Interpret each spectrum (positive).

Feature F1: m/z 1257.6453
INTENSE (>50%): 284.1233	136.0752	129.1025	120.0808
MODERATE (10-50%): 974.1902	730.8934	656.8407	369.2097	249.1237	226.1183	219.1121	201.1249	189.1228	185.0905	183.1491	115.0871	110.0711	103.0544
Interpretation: Low-mass fragments fit 115.0871 C5H11N2O+, 103.0544 C8H7+. No confident formula. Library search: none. It comes off at 6.6 min.

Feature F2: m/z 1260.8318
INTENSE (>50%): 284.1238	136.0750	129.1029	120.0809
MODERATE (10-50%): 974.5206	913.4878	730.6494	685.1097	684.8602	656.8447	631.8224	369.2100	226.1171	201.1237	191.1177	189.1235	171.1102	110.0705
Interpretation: No confident formula. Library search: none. It comes off at 6.6 min.

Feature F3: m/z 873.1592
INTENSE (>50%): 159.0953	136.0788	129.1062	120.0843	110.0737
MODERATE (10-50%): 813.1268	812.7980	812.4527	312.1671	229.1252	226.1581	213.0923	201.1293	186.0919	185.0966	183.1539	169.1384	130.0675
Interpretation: No confident formula. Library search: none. It comes off at 6.7 min.

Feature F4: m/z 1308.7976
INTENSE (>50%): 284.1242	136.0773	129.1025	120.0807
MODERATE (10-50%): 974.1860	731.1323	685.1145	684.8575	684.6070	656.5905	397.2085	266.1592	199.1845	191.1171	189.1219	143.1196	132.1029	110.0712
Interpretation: Low-mass fragments fit 132.1029 C6H14NO2+. No confident formula. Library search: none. It comes off at 6.6 min.

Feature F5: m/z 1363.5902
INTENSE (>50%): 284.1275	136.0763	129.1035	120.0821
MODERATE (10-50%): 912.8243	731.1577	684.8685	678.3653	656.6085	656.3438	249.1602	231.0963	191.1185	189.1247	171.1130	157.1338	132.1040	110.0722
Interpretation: Low-mass fragments fit 157.1338 C8H17N2O+, 136.0763 C8H10NO+. Possible markers: 136.0763 (tyrosine immonium). No confident formula. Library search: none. It comes off at 6.6 min.

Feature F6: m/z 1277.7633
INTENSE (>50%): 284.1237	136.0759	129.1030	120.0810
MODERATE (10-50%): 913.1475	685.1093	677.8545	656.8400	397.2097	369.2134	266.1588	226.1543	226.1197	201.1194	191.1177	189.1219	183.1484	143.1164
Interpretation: No confident formula. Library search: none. It comes off at 6.6 min.

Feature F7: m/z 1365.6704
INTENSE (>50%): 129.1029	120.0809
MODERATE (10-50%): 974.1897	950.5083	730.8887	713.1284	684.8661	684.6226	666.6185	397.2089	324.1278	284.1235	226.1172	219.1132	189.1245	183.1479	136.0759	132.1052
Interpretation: No confident formula. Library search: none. It comes off at 6.6 min.

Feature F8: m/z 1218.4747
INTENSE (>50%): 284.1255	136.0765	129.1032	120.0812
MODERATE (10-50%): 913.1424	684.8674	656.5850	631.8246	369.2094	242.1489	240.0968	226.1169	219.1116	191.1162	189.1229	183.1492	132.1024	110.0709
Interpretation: Low-mass fragments fit 136.0765 C8H10NO+, 132.1024 C6H14NO2+. Possible markers: 136.0765 (tyrosine immonium). No confident formula. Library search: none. It comes off at 6.6 min.

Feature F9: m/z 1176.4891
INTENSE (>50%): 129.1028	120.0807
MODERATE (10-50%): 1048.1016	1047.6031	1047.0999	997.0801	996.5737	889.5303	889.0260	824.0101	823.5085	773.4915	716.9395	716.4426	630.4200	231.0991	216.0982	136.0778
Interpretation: No confident formula. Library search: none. It comes off at 6.6 min.

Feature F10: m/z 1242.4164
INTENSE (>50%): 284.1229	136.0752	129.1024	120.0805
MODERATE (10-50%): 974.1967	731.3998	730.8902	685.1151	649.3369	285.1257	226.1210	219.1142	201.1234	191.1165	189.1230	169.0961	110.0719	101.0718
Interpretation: Low-mass fragments fit 101.0718 C4H9N2O+. No confident formula. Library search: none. It comes off at 6.6 min.

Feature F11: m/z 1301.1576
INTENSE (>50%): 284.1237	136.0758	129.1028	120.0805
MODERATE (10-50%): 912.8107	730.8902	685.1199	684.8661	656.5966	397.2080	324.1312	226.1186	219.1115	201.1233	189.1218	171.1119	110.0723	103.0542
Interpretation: Low-mass fragments fit 103.0542 C8H7+. No confident formula. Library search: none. It comes off at 6.5 min.

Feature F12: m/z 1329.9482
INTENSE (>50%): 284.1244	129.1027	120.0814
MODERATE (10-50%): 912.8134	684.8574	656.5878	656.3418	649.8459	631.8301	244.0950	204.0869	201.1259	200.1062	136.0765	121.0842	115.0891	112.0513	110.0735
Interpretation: Low-mass fragments fit 136.0765 C8H10NO+. Possible markers: 136.0765 (tyrosine immonium). No confident formula. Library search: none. It comes off at 6.8 min.

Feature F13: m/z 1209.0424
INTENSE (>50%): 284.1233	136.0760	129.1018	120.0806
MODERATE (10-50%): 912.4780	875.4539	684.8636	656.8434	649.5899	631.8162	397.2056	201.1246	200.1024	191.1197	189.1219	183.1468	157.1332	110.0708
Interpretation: No confident formula. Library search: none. It comes off at 6.6 min.

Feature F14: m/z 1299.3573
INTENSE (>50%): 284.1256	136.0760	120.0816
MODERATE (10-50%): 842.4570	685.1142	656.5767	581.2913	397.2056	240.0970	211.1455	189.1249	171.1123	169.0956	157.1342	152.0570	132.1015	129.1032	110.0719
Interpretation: Low-mass fragments fit 157.1342 C8H17N2O+. No confident formula. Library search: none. It comes off at 6.8 min.

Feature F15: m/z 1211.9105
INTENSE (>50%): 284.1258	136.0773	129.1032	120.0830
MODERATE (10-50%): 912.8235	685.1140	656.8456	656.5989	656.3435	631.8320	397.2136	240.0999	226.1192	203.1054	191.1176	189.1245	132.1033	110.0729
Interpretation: No confident formula. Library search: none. It comes off at 6.6 min.

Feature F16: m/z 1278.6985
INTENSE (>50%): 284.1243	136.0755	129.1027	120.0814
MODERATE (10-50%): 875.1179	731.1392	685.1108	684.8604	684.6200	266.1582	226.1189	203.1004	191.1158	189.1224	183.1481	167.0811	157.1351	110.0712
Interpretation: No confident formula. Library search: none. It comes off at 6.5 min.

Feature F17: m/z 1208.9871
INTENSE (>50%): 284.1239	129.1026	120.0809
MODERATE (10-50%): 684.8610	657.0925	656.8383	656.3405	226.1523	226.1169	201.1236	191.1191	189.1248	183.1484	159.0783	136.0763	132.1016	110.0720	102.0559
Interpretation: Low-mass fragments fit 136.0763 C8H10NO+, 102.0559 C4H8NO2+. Possible markers: 136.0763 (tyrosine immonium). No confident formula. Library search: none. It comes off at 6.6 min.

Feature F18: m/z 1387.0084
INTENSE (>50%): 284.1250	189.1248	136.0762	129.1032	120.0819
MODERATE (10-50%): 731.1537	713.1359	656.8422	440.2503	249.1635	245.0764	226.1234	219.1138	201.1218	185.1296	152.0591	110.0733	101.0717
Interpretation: Low-mass fragments fit 136.0762 C8H10NO+, 101.0717 C4H9N2O+. Possible markers: 136.0762 (tyrosine immonium). No confident formula. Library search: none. It comes off at 6.8 min.

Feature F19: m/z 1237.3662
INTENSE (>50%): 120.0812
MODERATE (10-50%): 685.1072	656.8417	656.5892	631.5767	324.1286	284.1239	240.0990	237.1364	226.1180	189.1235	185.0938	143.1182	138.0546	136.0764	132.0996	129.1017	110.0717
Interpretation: Low-mass fragments fit 136.0764 C8H10NO+. Possible markers: 136.0764 (tyrosine immonium). No confident formula. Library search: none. It comes off at 6.8 min.

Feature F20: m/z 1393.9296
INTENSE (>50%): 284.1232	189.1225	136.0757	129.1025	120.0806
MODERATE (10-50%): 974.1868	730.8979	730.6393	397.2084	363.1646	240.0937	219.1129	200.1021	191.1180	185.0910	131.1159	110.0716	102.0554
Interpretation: Low-mass fragments fit 102.0554 C4H8NO2+. No confident formula. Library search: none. It comes off at 6.5 min.

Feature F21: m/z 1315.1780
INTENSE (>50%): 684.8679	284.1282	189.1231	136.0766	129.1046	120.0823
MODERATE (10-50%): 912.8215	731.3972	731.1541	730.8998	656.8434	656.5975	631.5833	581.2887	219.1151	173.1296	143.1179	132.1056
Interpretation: Low-mass fragments fit 136.0766 C8H10NO+. Possible markers: 136.0766 (tyrosine immonium). No confident formula. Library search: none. It comes off at 6.6 min.

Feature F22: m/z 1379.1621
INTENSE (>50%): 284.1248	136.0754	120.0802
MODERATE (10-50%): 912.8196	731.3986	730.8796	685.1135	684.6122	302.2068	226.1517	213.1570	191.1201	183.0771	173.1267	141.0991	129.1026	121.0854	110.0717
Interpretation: No confident formula. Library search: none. It comes off at 6.6 min.

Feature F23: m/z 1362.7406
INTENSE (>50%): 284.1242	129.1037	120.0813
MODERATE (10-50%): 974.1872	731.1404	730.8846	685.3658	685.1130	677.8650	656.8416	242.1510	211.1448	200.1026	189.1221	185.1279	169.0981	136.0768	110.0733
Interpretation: No confident formula. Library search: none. It comes off at 6.8 min.

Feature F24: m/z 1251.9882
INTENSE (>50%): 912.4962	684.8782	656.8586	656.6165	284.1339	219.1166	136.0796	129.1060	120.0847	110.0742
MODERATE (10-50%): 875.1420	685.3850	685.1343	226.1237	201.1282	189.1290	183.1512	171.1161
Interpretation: Low-mass fragments fit 171.1161 C13H15+. No confident formula. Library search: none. It comes off at 6.7 min.

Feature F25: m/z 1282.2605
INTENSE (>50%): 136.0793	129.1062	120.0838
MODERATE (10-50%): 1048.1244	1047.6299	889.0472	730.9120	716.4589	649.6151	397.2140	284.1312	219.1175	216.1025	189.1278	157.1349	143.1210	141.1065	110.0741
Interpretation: No confident formula. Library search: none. It comes off at 6.7 min.

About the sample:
Source: Homo sapiens
Acquired on: maXis
Preparation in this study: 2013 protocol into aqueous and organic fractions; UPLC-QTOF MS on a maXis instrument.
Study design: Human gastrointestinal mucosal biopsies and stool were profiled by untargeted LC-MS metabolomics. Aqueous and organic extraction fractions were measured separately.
Method: aqueous extract, maXis
Material: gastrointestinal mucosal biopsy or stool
Study: Human dataset
